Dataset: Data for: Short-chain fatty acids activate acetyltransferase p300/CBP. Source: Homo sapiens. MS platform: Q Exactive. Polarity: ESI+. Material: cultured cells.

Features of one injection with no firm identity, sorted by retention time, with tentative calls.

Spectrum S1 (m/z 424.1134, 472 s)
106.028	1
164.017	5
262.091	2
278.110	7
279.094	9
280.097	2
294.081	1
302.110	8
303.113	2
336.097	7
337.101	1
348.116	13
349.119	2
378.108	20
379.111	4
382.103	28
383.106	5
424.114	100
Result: Likely formula C23H22NO3PS ([M+H]+, ion C23H23NO3PS+).

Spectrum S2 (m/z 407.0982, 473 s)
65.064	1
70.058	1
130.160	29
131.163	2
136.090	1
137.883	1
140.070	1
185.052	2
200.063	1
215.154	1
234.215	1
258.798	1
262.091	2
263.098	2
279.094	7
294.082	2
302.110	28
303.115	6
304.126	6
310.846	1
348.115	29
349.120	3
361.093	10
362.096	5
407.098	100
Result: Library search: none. No formula scored well. Losses from the precursor: CH2O2 to 361.093. Low-mass fragments fit 130.160 C8H20N+.

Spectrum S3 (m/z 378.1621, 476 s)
100.113	1
278.110	2	C17H13FN3+
332.157	29	C21H19FN3+
333.160	5
378.162	100	C22H21FN3O2+ precursor
Result: Ion formula probably C22H21FN3O2+.

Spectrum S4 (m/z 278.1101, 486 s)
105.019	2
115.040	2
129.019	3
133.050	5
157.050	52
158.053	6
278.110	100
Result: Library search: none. No formula scored well. Low-mass fragments fit 133.050 C5H9O4+, 129.019 C5H5O4+.

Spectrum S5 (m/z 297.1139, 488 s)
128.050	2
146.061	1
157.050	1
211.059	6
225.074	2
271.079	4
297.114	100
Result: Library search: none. No formula scored well. Low-mass fragments fit 128.050 C9H6N+.

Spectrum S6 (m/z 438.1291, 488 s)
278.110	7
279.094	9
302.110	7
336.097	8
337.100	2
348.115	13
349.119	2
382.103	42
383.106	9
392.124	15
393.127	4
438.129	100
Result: Likely formula C24H24NO3PS ([M+H]+, ion C24H25NO3PS+).

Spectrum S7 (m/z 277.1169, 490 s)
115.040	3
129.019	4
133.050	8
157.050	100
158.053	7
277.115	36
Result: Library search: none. No formula scored well. Low-mass fragments fit 133.050 C5H9O4+.

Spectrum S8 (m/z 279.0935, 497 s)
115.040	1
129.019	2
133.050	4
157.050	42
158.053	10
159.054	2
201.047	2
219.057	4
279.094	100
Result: Ion formula probably C18H16OP+.

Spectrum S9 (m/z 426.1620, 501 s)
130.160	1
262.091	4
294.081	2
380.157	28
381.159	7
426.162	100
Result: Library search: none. Ranked ion formulas (unconfirmed): C20H29ClN3O3S+ 0.16. Losses from the precursor: CH2O2 to 380.157.

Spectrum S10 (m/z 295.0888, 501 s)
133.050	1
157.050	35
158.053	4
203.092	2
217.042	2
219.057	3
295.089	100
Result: Ion formula probably C18H16O2P+. This scan alone may not settle the call.

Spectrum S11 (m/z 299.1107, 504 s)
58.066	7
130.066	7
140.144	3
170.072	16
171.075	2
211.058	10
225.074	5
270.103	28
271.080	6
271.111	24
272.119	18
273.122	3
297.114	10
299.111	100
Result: The ion is C12H20NaO7+.

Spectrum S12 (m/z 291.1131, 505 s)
128.954	3
130.066	31	C9H8N+
131.069	3
162.055	4	C9H8NO2+
209.130	3
245.108	71	C17H13N2+
246.111	9
250.059	13
273.079	3
273.103	67	C18H13N2O+
274.106	13
289.137	2
291.113	100	C18H15N2O2+ precursor
Result: Likely formula C18H14N2O2 ([M+H]+, ion C18H15N2O2+).

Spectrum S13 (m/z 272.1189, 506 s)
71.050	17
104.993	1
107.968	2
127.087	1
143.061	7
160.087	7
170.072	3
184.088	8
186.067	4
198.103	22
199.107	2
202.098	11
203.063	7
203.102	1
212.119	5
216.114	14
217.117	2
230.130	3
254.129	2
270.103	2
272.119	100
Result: The ion is C18H14N3+. This scan alone may not settle the call.

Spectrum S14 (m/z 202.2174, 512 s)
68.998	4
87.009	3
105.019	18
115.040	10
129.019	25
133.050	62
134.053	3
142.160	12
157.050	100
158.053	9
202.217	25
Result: Ion formula probably C12H28NO+. This spectrum alone may not be enough to confirm it. Some main peaks are unassigned, so the spectrum may be mixed.

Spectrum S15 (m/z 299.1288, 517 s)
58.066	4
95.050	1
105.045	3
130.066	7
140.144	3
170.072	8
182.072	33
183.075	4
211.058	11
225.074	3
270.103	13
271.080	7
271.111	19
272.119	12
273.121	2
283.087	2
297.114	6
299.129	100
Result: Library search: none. Ranked ion formulas (unconfirmed): C11H19N6O2S+ 0.08. Losses from the precursor: HCN to 272.119. Low-mass fragments fit 170.072 C10H8N3+, 140.144 C9H18N+, 130.066 C9H8N+, 105.045 C6H5N2+.

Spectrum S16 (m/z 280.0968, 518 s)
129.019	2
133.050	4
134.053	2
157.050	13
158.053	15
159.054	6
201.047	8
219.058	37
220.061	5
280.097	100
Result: Ion formula probably C18H16OP+. What was isolated is the M+1 isotope of that ion.
